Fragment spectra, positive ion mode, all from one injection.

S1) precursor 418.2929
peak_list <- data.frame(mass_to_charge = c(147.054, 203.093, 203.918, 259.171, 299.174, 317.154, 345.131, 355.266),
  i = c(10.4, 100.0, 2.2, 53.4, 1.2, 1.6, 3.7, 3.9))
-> Ion formula C25H40NO4+; adduct and structure open. A better scan would help confirm this. Confidence 0.91. It comes off at 20.8 min.
Peaks: 203.093 = C12H13NO2+•

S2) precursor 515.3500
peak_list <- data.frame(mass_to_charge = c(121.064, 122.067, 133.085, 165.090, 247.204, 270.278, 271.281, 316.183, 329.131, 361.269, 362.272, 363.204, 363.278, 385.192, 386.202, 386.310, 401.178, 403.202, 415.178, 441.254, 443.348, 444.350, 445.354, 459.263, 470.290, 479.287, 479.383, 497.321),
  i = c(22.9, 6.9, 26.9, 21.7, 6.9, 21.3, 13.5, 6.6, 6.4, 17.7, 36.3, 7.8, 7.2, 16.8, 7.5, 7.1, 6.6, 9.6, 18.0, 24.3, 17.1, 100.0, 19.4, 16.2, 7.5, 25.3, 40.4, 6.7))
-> Low-mass fragments fit 133.085 C6H13O3+, 121.064 C8H9O+. Commonly read as 133.085 (polyethylene glycol unit), though other structures fit. It comes off at 20.5 min.

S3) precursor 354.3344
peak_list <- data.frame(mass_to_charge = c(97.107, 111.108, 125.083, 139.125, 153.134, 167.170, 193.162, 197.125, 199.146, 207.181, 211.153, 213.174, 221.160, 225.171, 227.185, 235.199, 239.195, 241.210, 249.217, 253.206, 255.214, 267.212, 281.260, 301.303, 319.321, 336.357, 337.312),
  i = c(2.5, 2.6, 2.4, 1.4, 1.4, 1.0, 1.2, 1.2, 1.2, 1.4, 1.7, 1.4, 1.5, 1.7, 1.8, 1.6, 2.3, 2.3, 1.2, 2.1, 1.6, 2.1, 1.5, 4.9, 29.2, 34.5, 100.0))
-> Best ion formula, uncertain: C22H44NO2+. It comes off at 21.1 min.

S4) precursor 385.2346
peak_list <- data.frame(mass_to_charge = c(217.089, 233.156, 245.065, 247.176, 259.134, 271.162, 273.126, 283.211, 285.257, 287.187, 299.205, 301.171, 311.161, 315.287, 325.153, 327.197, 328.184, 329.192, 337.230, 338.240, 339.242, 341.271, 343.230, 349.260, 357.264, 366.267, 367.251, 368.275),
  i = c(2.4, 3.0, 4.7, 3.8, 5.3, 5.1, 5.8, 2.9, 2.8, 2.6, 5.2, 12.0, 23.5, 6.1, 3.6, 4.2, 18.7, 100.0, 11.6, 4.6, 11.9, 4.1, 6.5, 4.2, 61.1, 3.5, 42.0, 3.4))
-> Ion formula C24H33O4+; adduct and structure open. A better scan would help confirm this. Much of the strong signal is not assigned to this ion. It comes off at 20.1 min.

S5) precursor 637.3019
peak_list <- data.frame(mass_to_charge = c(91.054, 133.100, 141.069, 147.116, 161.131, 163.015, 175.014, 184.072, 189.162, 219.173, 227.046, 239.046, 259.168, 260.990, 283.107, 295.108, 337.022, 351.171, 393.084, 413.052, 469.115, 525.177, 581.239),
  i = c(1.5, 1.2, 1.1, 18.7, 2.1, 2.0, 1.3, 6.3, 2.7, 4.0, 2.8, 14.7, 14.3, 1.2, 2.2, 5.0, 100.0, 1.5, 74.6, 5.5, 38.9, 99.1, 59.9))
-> C33H51O8P2+; most likely C33H50O8P2 as [M+H]+. No structure assigned. Confidence 0.75. It comes off at 20.0 min.
Peaks: 581.239 = C29H43O8P2+ loss of C4H8; 525.177 = C25H35O8P2+ loss of C8H16; 469.115 = C21H27O8P2+ loss of C12H24; 413.052 = C17H19O8P2+; 393.084 = C15H23O8P2+; 337.022 = C11H15O8P2+; 295.108 = C15H20O4P+; 259.168 = C17H23O2+; 239.046 = C11H12O4P+; 219.173 = C15H23O+; 147.116 = C11H15+
Structure candidates for C33H50O8P2 [M+H]+, most likely first: CC(C)(C)c1ccc(OP2(=O)OCC3(CO2)COP(=O)(Oc2ccc(C(C)(C)C)cc2C(C)(C)C)OC3)c(C(C)(C)C)c1, p=57%; none of these, p=43%

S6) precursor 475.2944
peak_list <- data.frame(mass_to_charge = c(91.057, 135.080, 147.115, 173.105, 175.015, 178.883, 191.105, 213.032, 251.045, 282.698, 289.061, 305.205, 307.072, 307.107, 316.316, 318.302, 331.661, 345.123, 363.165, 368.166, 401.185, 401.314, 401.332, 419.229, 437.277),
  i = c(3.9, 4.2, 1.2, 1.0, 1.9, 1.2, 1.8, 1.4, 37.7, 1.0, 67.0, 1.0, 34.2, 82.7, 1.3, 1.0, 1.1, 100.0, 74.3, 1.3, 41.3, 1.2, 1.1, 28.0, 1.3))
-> Ion formula C28H44O4P+; adduct and structure open. A better scan would help confirm this. Much of the strong signal is not assigned to this ion. It comes off at 20.4 min.

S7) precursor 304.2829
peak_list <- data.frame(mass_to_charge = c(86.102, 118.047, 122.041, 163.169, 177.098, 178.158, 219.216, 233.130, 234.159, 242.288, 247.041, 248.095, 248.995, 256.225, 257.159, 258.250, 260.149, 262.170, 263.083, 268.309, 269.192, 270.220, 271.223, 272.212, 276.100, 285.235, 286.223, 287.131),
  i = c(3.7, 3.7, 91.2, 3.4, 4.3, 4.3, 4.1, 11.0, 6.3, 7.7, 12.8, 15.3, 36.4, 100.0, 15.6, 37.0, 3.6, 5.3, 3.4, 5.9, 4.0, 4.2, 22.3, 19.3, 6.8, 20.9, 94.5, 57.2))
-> Ion formula C17H38NO3+; adduct and structure open. Much of the strong signal is not assigned to this ion. It comes off at 20.3 min.

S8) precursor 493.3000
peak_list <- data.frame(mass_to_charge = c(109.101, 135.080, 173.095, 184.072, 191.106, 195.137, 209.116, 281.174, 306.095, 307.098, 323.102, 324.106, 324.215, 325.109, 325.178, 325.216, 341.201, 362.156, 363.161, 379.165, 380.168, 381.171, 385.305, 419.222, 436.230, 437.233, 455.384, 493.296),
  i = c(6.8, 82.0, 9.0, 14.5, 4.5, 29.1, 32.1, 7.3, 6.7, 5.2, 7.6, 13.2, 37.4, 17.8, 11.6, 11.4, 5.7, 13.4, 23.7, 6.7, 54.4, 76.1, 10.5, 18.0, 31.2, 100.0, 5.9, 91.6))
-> Low-mass fragments fit 135.080 C9H11O+, 109.101 C8H13+. It comes off at 20.3 min.

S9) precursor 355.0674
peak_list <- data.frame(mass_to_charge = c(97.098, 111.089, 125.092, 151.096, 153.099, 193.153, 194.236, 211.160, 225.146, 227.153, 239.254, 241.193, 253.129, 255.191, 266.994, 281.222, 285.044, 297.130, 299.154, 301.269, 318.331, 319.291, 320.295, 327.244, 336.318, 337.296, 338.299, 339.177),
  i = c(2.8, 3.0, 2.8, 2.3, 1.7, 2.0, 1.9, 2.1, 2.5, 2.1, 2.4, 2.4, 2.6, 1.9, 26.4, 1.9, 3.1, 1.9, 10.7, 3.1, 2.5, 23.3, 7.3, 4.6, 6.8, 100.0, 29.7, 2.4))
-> Likely siloxane background ion. A better scan would help confirm this. Confidence 0.93. It comes off at 20.7 min.

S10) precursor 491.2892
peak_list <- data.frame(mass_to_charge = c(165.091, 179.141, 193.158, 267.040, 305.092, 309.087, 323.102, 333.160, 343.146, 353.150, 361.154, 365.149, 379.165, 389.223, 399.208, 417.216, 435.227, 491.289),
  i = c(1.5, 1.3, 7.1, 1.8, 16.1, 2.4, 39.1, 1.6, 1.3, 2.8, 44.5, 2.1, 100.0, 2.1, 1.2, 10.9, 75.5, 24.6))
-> C28H44O5P+; most likely C28H43O5P as [M+H]+. No structure assigned. Confidence 0.85. It comes off at 20.4 min.
Peaks: 491.289 = precursor; 435.227 = C24H36O5P+ loss of C4H8; 417.216 = C24H34O4P+ loss of C4H10O; 379.165 = C20H28O5P+ loss of C8H16; 361.154 = C20H26O4P+ loss of C8H18O; 323.102 = C16H20O5P+ loss of C12H24; 305.092 = C16H18O4P+ loss of C12H26O; 193.158 = C13H21O+

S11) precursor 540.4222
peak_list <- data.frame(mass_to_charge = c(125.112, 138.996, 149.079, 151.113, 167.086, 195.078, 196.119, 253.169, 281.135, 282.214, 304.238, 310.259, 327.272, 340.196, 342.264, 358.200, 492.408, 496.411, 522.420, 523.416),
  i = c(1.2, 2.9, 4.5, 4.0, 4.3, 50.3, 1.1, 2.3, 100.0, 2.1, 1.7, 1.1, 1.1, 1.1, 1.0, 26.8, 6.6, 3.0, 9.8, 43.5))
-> Best ion formula, uncertain: C31H58NO6+. A better scan would help confirm this. It comes off at 20.4 min.

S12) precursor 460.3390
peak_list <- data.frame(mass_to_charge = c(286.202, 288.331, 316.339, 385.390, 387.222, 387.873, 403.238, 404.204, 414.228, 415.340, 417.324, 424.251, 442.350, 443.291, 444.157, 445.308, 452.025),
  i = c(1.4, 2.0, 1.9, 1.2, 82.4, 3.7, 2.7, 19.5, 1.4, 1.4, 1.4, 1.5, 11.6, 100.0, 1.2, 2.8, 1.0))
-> Best ion formula, uncertain: C28H46NO4+. A better scan would help confirm this. Much of the strong signal is not assigned to this ion. It comes off at 21.2 min.

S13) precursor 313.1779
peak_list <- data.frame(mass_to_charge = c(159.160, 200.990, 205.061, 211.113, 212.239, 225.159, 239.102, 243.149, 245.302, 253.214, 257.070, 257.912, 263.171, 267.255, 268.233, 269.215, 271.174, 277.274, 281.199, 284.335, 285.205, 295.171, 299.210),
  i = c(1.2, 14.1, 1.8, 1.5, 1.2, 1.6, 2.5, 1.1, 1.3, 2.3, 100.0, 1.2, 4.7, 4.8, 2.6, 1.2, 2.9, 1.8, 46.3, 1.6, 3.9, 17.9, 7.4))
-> Best ion formula, uncertain: C20H25O3+. A better scan would help confirm this. Much of the strong signal is not assigned to this ion. It comes off at 20.8 min.

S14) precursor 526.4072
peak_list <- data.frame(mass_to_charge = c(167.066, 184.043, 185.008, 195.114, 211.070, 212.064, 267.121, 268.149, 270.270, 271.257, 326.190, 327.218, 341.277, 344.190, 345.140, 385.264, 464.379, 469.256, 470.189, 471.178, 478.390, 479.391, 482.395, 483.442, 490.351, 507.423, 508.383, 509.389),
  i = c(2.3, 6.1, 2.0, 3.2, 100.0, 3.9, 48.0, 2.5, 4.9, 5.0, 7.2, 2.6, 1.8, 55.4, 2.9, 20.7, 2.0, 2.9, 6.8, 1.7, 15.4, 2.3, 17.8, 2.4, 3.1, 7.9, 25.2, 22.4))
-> Best ion formula, uncertain: C30H56NO6+. A better scan would help confirm this. It comes off at 20.6 min.

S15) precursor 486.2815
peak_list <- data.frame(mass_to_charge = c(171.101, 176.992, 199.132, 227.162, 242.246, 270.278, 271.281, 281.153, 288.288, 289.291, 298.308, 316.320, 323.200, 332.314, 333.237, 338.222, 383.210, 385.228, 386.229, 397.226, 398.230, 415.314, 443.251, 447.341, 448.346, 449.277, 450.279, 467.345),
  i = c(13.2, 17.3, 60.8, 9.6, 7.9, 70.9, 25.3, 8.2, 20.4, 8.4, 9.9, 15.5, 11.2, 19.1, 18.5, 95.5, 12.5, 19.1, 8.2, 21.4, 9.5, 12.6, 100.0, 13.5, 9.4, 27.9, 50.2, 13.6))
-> Best ion formula, uncertain: C28H40NO6+. A better scan would help confirm this. It comes off at 20.5 min.

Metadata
Species: Homo sapiens
Mass spectrometer: LTQ Orbitrap Velos
Preparation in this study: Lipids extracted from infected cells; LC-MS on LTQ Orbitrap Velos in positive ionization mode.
Dose: MOI 5
Treatment: icSARS-CoV infection
Method: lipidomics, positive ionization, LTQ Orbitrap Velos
Time: 12 h post-infection
Strain: 2B4
Material: cells
Study: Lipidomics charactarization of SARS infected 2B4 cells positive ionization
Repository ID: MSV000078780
